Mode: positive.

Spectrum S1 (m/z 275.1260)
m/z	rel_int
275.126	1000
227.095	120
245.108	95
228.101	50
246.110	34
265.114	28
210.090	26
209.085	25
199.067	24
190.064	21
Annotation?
Composition C14H20NaO4+; not identified further. This ion alone may not settle the call. RT = 5.0 min

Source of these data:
Source given for the study: food metagenome
Acquired on: maXis
Sample metadata: food type: Curry_plant; setting: food; method: C18 RP-UHPLC, positive mode, Bruker maXis Impact; material: curry plant; extract: ethanol
Dataset: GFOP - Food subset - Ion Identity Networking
